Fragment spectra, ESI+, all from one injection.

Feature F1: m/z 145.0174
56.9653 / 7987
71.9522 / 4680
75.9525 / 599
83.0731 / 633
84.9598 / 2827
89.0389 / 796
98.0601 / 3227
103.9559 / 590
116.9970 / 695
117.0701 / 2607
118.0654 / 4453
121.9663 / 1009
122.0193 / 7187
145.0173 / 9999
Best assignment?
Formula: undetermined. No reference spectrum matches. RT = 1.1 min

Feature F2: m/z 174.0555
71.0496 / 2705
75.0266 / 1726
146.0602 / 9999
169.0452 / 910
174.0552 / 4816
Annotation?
[M+H]+ of C10H7NO2; best candidate, uncertain: 2-quinolinecarboxylic acid, O=C(O)c1ccc2ccccc2n1. RT = 1.2 min.
Ranked candidates for C10H7NO2 [M+H]+: 2-quinolinecarboxylic acid, O=C(O)c1ccc2ccccc2n1 61%; none of these 39%
Annotated peaks: 146.0602 C9H8NO+ (loss of CO); 174.0552 C10H8NO2+ (precursor)

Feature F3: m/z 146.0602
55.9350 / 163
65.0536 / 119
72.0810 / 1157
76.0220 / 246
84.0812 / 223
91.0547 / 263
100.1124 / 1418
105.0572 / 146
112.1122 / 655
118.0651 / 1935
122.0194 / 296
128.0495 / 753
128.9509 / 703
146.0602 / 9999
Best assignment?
The ion is C9H8NO+. RT = 1.2 min

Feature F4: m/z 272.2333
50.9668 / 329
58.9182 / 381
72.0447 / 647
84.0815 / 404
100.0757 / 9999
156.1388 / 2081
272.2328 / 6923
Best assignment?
Ion C14H30N3O2+, likely [M+H]+ of C14H29N3O2; structure open. RT = 1.2 min.
Ranked candidates for C14H29N3O2 [M+H]+: CCCCC(=O)NCCCCNCCCNC(C)=O (in silico) 17%; CCC(C)C(=O)NCCCCNCCCNC(C)=O (in silico) 3%; none of these 80%
Annotated peaks: 72.0447 C3H6NO+; 84.0815 C5H10N+; 100.0757 C5H10NO+; 156.1388 C9H18NO+; 272.2328 C14H30N3O2+ (precursor)

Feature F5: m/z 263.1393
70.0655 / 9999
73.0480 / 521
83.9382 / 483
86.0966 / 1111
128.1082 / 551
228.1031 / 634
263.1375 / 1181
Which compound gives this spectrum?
Tentative composition C14H19N2O3+. RT = 1.2 min.
Ranked candidates for C14H18N2O3 [M+H]+: Prolylyphenylalanine, O=C(O)C(Cc1ccccc1)NC(=O)C1CCCN1 23%; none of these 77%
Annotated peaks: 70.0655 C4H8N+; 86.0966 C5H12N+; 128.1082 C7H14NO+; 228.1031 C14H14NO2+ (loss of H2O + NH3); 263.1375 C14H19N2O3+ (precursor)

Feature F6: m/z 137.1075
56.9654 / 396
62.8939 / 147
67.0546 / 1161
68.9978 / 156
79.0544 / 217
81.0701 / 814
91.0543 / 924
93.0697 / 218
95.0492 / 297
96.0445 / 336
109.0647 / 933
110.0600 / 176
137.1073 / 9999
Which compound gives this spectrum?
Ion C8H13N2+, likely [M+H]+ of C8H12N2; structure open. This scan alone may not settle the call. RT = 1.3 min.
Annotated peaks: 67.0546 C5H7+ (loss of C3H6N2); 79.0544 C6H7+ (loss of C2H6N2); 81.0701 C6H9+ (loss of C2H4N2); 91.0543 C7H7+ (loss of CH6N2); 93.0697 C7H9+ (loss of CH4N2); 137.1073 C8H13N2+ (precursor)

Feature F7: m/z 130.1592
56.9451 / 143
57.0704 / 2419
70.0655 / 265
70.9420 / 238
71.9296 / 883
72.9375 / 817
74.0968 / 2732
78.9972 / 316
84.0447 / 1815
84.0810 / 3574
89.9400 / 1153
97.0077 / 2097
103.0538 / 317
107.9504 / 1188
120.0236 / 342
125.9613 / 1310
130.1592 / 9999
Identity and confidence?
The ion is C8H20N+. RT = 1.4 min

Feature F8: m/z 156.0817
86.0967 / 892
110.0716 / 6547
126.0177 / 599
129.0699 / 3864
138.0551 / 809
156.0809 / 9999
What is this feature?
Losses from the precursor: HCN to 129.0699. By mass alone: 129.0699 C10H9+. Formula: undetermined. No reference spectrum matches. RT = 1.4 min

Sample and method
Sample origin: Mus musculus
MS platform: Q Exactive
Run details: setting: chronic disruption of rhythms; latitude and longitude as deposited: 40.10 N, 107.25 W; time: day 62; strain: C57BL/6N; social defeat: SHC; method: C18 reverse phase, positive mode, Q Exactive; material: feces; treatment: heat-killed Mycobacterium vaccae immunization (vs vehicle)
Dataset: ONR Primary - Stool
Tags: GNPS, stool, sleep, metabolomics
